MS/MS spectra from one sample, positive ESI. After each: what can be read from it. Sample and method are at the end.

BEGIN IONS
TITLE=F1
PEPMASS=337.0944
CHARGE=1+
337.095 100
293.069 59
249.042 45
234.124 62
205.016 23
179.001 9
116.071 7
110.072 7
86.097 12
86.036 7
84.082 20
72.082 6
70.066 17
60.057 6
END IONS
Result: Small ions: 116.071 C5H10NO2+, 86.097 C5H12N+, 84.082 C5H10N+, 72.082 C4H10N+, 70.066 C4H8N+. Possible markers: 86.097 (leucine or isoleucine immonium), 84.082 (lysine or pipecolate immonium), 70.066 (proline immonium). RT 542 s.

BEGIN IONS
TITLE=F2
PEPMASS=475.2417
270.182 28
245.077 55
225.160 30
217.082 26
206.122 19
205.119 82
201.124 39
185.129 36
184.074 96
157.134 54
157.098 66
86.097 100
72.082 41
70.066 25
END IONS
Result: Small ions: 86.097 C5H12N+, 72.082 C4H10N+, 70.066 C4H8N+. Possible markers: 70.066 (proline immonium). RT 544 s.

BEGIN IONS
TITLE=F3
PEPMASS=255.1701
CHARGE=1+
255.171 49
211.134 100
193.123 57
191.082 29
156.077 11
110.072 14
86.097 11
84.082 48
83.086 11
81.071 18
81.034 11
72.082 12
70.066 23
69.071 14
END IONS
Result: Best ion formula, uncertain: C13H23N2O3+. A better scan would help confirm this. RT 544 s.
Assigned peaks: 69.071 C5H9+ loss of C8H14N2O3; 70.066 C4H8N+ loss of C9H15NO3; 72.082 C4H10N+ loss of C9H13NO3; 81.034 C5H5O+ loss of C8H18N2O2; 81.071 C6H9+ loss of C7H14N2O3; 83.086 C6H11+ loss of C7H12N2O3; 84.082 C5H10N+ loss of C8H13NO3; 86.097 C5H12N+ loss of C8H11NO3; 193.123 C12H17O2+ loss of CH6N2O; 211.134 C12H19O3+ loss of CH4N2; 255.171 C13H23N2O3+ precursor

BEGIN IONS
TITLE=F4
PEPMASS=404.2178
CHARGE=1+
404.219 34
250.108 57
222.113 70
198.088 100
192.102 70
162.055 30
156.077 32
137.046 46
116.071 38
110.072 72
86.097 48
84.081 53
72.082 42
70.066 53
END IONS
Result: Tentative formulas, best first: C21H30N3O5+, score 0.63. If right, neutral C21H29N3O5, [M+H]+. If C21H30N3O5+: fragments: 250.108 C13H16NO4+, 222.113 C12H16NO3+, 198.088 C8H12N3O3+, 192.102 C11H14NO2+, 162.055 C9H8NO2+, 156.077 C6H10N3O2+, 116.071 C5H10NO2+, 110.072 C5H8N3+, 86.097 C5H12N+, 84.081 C5H10N+, 72.082 C4H10N+, 70.066 C4H8N+. RT 544 s.

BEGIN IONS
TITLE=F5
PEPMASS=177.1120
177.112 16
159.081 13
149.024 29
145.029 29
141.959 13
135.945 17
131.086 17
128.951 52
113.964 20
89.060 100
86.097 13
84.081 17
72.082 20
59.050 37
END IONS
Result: The ion at 89.060 would be the monomer if this is a proton-bound dimer. Small ions: 89.060 C4H9O2+, 86.097 C5H12N+, 84.081 C5H10N+, 72.082 C4H10N+, 59.050 C3H7O+. Possible markers: 89.060 (polyethylene glycol unit), 84.081 (lysine or pipecolate immonium). RT 544 s.

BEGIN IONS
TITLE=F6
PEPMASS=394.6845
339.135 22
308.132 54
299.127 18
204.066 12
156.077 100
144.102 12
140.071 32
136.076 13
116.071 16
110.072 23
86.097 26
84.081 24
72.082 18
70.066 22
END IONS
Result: Small ions: 156.077 C6H10N3O2+, 116.071 C5H10NO2+, 86.097 C5H12N+, 84.081 C5H10N+, 72.082 C4H10N+, 70.066 C4H8N+. Possible markers: 84.081 (lysine or pipecolate immonium), 70.066 (proline immonium). RT 546 s.

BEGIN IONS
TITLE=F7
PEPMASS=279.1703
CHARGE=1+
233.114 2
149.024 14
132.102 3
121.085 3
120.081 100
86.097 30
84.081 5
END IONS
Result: [M+H]+ of C15H22N2O3; a weak lead is H-Ile-Phe, CCC(C)C(N)C(=O)NC(Cc1ccccc1)C(=O)O or something close to it. Likely class: Carboxylic acids and derivatives. RT 548 s.
Assigned peaks: 84.081 C5H10N+ loss of C10H13NO3; 86.097 C5H12N+ loss of C10H11NO3; 120.081 C8H10N+ loss of C7H13NO3; 149.024 C8H5O3+ loss of C7H18N2
Candidates for C15H22N2O3 [M+H]+, with the chance of each: H-Leu-Phe-OH, CC(C)CC(N)C(=O)NC(Cc1ccccc1)C(=O)O, p=12%; H-Phe-Leu-OH, CC(C)CC(NC(=O)C(N)Cc1ccccc1)C(=O)O, p=6%; H-Ile-Phe, CCC(C)C(N)C(=O)NC(Cc1ccccc1)C(=O)O, p=5%; Phenylalanylisoleucine, CCC(C)C(NC(=O)C(N)Cc1ccccc1)C(=O)O, p=3%; none of these, p=74%

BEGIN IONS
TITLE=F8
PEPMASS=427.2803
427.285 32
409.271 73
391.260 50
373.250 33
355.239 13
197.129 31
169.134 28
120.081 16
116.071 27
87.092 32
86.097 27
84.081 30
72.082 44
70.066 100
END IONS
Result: Best ion formula, uncertain: C22H39N2O6+. RT 549 s.
Assigned peaks: 70.066 C4H8N+; 72.082 C4H10N+; 84.081 C5H10N+; 86.097 C5H12N+; 87.092 C4H11N2+; 116.071 C5H10NO2+; 120.081 C8H10N+; 169.134 C9H17N2O+; 197.129 C10H17N2O2+; 355.239 C22H31N2O2+ loss of H8O4; 373.250 C22H33N2O3+ loss of 3 H2O; 391.260 C22H35N2O4+ loss of 2 H2O; 409.271 C22H37N2O5+ loss of H2O; 427.285 C22H39N2O6+ precursor

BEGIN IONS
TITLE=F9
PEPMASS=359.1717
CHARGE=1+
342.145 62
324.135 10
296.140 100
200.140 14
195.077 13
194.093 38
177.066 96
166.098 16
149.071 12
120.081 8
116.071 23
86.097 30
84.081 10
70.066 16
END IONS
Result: Best ion formula, uncertain: C18H23N4O4+. RT 550 s.
Assigned peaks: 70.066 C4H8N+; 84.081 C5H10N+; 86.097 C5H12N+; 116.071 C5H10NO2+; 120.081 C8H10N+; 149.071 C8H9N2O+; 166.098 C8H12N3O+ loss of C10H11NO3; 177.066 C9H9N2O2+ loss of C9H14N2O2; 194.093 C9H12N3O2+ loss of C9H11NO2; 195.077 C9H11N2O3+ loss of C9H12N2O; 200.140 C9H18N3O2+ loss of C9H5NO2; 296.140 C17H18N3O2+ loss of CH5NO2; 324.135 C18H18N3O3+ loss of H2O + NH3; 342.145 C18H20N3O4+ loss of NH3

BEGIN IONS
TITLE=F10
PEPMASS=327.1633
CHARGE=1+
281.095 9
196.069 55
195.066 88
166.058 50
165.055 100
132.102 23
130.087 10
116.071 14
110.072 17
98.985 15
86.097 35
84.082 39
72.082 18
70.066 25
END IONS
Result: Small ions: 116.071 C5H10NO2+, 86.097 C5H12N+, 84.082 C5H10N+, 72.082 C4H10N+, 70.066 C4H8N+. Possible markers: 86.097 (leucine or isoleucine immonium), 84.082 (lysine or pipecolate immonium), 70.066 (proline immonium). RT 551 s.

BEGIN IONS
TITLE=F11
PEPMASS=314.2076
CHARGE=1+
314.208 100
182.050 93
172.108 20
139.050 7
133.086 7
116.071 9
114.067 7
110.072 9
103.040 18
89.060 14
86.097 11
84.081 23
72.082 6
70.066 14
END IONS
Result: Small ions: 172.108 C7H14N3O2+, 139.050 C6H7N2O2+, 116.071 C5H10NO2+, 103.040 C4H7O3+, 89.060 C4H9O2+, 86.097 C5H12N+, 84.081 C5H10N+, 72.082 C4H10N+, 70.066 C4H8N+. Possible markers: 89.060 (polyethylene glycol unit), 84.081 (lysine or pipecolate immonium). RT 551 s.

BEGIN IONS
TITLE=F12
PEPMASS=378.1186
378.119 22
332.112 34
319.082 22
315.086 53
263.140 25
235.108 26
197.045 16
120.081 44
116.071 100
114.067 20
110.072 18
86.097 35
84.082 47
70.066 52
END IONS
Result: Neutral losses: CH2O2 to 332.112. Small ions: 120.081 C8H10N+, 116.071 C5H10NO2+, 86.097 C5H12N+, 84.082 C5H10N+, 70.066 C4H8N+. Possible markers: 120.081 (phenylalanine immonium), 86.097 (leucine or isoleucine immonium), 84.082 (lysine or pipecolate immonium). RT 552 s.

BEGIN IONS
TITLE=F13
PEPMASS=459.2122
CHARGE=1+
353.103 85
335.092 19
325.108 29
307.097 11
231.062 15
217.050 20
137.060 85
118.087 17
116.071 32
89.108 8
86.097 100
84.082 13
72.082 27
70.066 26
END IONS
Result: Small ions: 118.087 C5H12NO2+, 116.071 C5H10NO2+, 89.108 C4H13N2+, 86.097 C5H12N+, 84.082 C5H10N+, 72.082 C4H10N+, 70.066 C4H8N+. Possible markers: 86.097 (leucine or isoleucine immonium), 70.066 (proline immonium). RT 552 s.

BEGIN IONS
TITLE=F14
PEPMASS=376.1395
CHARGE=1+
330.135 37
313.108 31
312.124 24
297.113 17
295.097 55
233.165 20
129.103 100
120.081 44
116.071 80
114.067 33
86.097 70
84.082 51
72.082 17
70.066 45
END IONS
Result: Ion formula C19H22NO7+; adduct and structure open. RT 553 s.
Assigned peaks: 70.066 C4H8N+; 72.082 C4H10N+; 84.082 C5H10N+; 86.097 C5H12N+; 116.071 C5H10NO2+; 120.081 C8H10N+; 295.097 C18H15O4+ loss of CH7NO3; 297.113 C18H17O4+ loss of CH5NO3; 312.124 C18H18NO4+ loss of CH2O2 + H2O; 313.108 C18H17O5+ loss of CH5NO2; 330.135 C18H20NO5+ loss of CH2O2

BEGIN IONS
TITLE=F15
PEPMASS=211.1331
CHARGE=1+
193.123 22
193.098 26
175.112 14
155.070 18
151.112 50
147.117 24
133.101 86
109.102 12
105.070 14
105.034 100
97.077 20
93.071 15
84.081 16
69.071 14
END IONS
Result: Neutral losses: H2O to 193.123, C4H8 to 155.070, C2H4O2 to 151.112, CH2O2 + H2O to 147.117. Small ions: 147.117 C11H15+, 133.101 C10H13+, 109.102 C8H13+, 105.070 C8H9+, 93.071 C7H9+, 69.071 C5H9+. RT 554 s.

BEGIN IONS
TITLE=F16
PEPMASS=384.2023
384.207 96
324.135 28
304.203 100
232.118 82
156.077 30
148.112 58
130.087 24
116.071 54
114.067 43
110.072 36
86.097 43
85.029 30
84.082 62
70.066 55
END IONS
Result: Small ions: 148.112 C10H14N+, 116.071 C5H10NO2+, 86.097 C5H12N+, 85.029 C4H5O2+, 84.082 C5H10N+, 70.066 C4H8N+. Possible markers: 86.097 (leucine or isoleucine immonium), 84.082 (lysine or pipecolate immonium), 70.066 (proline immonium). RT 554 s.

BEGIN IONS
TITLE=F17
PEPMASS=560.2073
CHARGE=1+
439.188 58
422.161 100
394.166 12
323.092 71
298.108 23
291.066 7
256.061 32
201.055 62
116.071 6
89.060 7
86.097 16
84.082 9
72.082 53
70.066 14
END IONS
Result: Small ions: 116.071 C5H10NO2+, 89.060 C4H9O2+, 86.097 C5H12N+, 84.082 C5H10N+, 72.082 C4H10N+, 70.066 C4H8N+. Possible markers: 86.097 (leucine or isoleucine immonium). RT 555 s.

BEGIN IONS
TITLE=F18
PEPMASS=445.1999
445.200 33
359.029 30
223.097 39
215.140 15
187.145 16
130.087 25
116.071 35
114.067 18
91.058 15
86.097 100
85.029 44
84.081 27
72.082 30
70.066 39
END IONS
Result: Likely formula C20H32N2O7S ([M+H]+, ion C20H33N2O7S+). A better scan would help confirm this. RT 558 s.
Assigned peaks: 70.066 C4H8N+; 72.082 C4H10N+; 84.081 C5H10N+; 85.029 C4H5O2+; 86.097 C5H12N+; 91.058 C4H11S+; 116.071 C5H10NO2+; 130.087 C6H12NO2+; 187.145 C9H19N2O2+; 215.140 C10H19N2O3+; 223.097 C12H15O4+; 445.200 C20H33N2O7S+ precursor

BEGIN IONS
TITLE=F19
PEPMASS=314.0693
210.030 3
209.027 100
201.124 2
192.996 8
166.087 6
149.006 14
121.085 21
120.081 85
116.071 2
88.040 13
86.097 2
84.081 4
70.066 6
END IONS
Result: Best ion formula, uncertain: C13H16NO6S+. RT 558 s.
Assigned peaks: 70.066 C4H8N+; 88.040 C3H6NO2+; 120.081 C8H10N+ loss of C5H6O6S; 149.006 C8H5OS+ loss of C5H11NO5; 166.087 C9H12NO2+ loss of C4H4O4S; 192.996 C9H5O3S+ loss of C4H11NO3; 209.027 C10H9O3S+ loss of C3H7NO3

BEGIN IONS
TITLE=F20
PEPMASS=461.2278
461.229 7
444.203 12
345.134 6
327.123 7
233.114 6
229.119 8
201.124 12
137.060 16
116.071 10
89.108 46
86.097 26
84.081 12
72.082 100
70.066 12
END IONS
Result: Neutral losses: NH3 to 444.203. Small ions: 116.071 C5H10NO2+, 89.108 C4H13N2+, 86.097 C5H12N+, 84.081 C5H10N+, 72.082 C4H10N+, 70.066 C4H8N+. Possible markers: 86.097 (leucine or isoleucine immonium). Tentative formulas, best first: C23H30N6NaO3+, score 0.16. RT 558 s.

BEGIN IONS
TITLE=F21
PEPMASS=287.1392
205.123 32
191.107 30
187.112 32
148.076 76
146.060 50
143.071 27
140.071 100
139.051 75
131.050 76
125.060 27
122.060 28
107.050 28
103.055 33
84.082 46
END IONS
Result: Best ion formula, uncertain: C16H19N2O3+. This ion alone may not settle the call. RT 559 s.
Assigned peaks: 84.082 C5H10N+; 103.055 C8H7+ loss of C8H12N2O3; 107.050 C7H7O+ loss of C9H12N2O2; 122.060 C7H8NO+ loss of C9H11NO2; 125.060 C7H9O2+ loss of C9H10N2O; 131.050 C9H7O+ loss of C7H12N2O2; 139.051 C6H7N2O2+ loss of C10H12O; 140.071 C7H10NO2+ loss of C9H9NO; 143.071 C7H11O3+ loss of C9H8N2; 146.060 C9H8NO+ loss of C7H11NO2; 148.076 C9H10NO+ loss of C7H9NO2; 187.112 C13H15O+ loss of C3H4N2O2; 191.107 C12H15O2+ loss of C4H4N2O; 205.123 C13H17O2+ loss of C3H2N2O

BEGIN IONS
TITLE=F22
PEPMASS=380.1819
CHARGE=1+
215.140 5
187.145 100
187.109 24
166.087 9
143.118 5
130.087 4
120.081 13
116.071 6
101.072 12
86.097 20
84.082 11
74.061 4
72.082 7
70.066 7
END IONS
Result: [M+H]+ of C18H25N3O6; probably Asp-Val-Phe, CC(C)C(NC(=O)C(N)CC(=O)O)C(=O)NC(Cc1ccccc1)C(=O)O or a near isomer. Likely class: Polypeptides. RT 560 s.
Assigned peaks: 70.066 C4H8N+; 72.082 C4H10N+; 74.061 C3H8NO+; 84.082 C5H10N+; 86.097 C5H12N+; 101.072 C4H9N2O+; 116.071 C5H10NO2+; 120.081 C8H10N+; 130.087 C6H12NO2+; 143.118 C7H15N2O+; 166.087 C9H12NO2+; 187.109 C8H15N2O3+ loss of C10H11NO3; 187.145 C9H19N2O2+ loss of C9H7NO4; 215.140 C10H19N2O3+ loss of C8H7NO3
Candidates for C18H25N3O6 [M+H]+, with the chance of each: Asp-Val-Phe, CC(C)C(NC(=O)C(N)CC(=O)O)C(=O)NC(Cc1ccccc1)C(=O)O, p=71%; none of these, p=29%

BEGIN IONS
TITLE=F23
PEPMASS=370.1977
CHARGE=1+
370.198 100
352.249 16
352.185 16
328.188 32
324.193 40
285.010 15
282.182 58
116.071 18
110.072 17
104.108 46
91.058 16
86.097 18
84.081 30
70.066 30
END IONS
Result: Best ion formula, uncertain: C17H28N3O6+. RT 561 s.
Assigned peaks: 70.066 C4H8N+; 84.081 C5H10N+; 86.097 C5H12N+; 104.108 C5H14NO+; 110.072 C5H8N3+; 116.071 C5H10NO2+; 282.182 C14H24N3O3+ loss of C3H4O3; 324.193 C16H26N3O4+ loss of CH2O2; 328.188 C15H26N3O5+ loss of C2H2O; 370.198 C17H28N3O6+ precursor

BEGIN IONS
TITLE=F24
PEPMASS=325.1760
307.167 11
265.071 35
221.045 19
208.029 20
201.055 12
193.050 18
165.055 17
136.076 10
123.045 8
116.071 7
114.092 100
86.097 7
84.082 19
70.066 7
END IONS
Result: Best ion formula, uncertain: C16H25N2O5+. RT 561 s.
Assigned peaks: 70.066 C4H8N+; 84.082 C5H10N+; 86.097 C5H12N+; 114.092 C6H12NO+; 116.071 C5H10NO2+; 123.045 C7H7O2+; 136.076 C8H10NO+ loss of C8H15NO4; 165.055 C9H9O3+ loss of C7H16N2O2; 193.050 C10H9O4+ loss of C6H16N2O; 307.167 C16H23N2O4+ loss of H2O

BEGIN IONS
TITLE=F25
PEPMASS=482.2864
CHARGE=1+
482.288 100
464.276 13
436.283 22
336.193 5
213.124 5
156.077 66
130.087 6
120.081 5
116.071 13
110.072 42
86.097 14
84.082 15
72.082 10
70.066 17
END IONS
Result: Likely formula C24H39N3O7 ([M+H]+, ion C24H40N3O7+). RT 561 s.
Assigned peaks: 70.066 C4H8N+; 72.082 C4H10N+; 84.082 C5H10N+; 86.097 C5H12N+; 110.072 C5H8N3+; 116.071 C5H10NO2+; 120.081 C8H10N+; 130.087 C6H12NO2+; 156.077 C6H10N3O2+; 213.124 C10H17N2O3+; 336.193 C17H26N3O4+ loss of C7H14O3; 436.283 C23H38N3O5+ loss of CH2O2; 464.276 C24H38N3O6+ loss of H2O; 482.288 C24H40N3O7+ precursor

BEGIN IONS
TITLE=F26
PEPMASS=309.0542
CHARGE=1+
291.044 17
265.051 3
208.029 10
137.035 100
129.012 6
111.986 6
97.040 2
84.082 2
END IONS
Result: Neutral losses: H2O to 291.044. Tentative formulas, best first: C13H13N2O5S+, score 0.87. If right, neutral C13H12N2O5S, [M+H]+. If C13H13N2O5S+: fragment formulas: 291.044 C13H11N2O4S+, 137.035 C6H5N2O2+, 129.012 C4H5N2OS+, 111.986 C4H2NOS+. RT 562 s.

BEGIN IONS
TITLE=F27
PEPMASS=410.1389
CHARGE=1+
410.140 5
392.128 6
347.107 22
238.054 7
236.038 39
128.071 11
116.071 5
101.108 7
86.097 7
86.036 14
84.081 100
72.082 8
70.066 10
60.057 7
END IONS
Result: Likely formula C18H23N3O6S ([M+H]+, ion C18H24N3O6S+). RT 562 s.
Assigned peaks: 70.066 C4H8N+; 72.082 C4H10N+; 84.081 C5H10N+; 86.097 C5H12N+; 101.108 C5H13N2+; 116.071 C5H10NO2+; 128.071 C6H10NO2+; 236.038 C11H10NO3S+ loss of C7H14N2O3; 238.054 C11H12NO3S+ loss of C7H12N2O3; 347.107 C17H19N2O4S+ loss of CH5NO2; 392.128 C18H22N3O5S+ loss of H2O; 410.140 C18H24N3O6S+ precursor

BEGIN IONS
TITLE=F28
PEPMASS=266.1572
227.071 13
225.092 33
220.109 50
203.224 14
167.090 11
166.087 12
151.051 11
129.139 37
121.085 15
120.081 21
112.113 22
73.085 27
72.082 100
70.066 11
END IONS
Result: Small ions: 129.139 C7H17N2+, 120.081 C8H10N+, 112.113 C7H14N+, 72.082 C4H10N+, 70.066 C4H8N+. Possible markers: 120.081 (phenylalanine immonium). RT 562 s.

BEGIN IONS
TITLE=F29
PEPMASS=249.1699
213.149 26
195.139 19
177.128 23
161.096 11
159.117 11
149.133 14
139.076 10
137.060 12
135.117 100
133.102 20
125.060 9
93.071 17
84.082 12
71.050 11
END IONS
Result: Neutral losses: 2 H2O to 213.149, 3 H2O to 195.139. Small ions: 84.082 C5H10N+, 71.050 C4H7O+. RT 562 s.

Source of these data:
Source: Mus musculus
MS platform: Q-Exactive
Study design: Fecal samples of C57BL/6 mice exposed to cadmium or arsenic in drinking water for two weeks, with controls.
Sample: time: 2 weeks exposure; material: feces; medium: drinking water; method: nanoLC Q-Exactive positive DDA; strain: C57BL/6
Dataset: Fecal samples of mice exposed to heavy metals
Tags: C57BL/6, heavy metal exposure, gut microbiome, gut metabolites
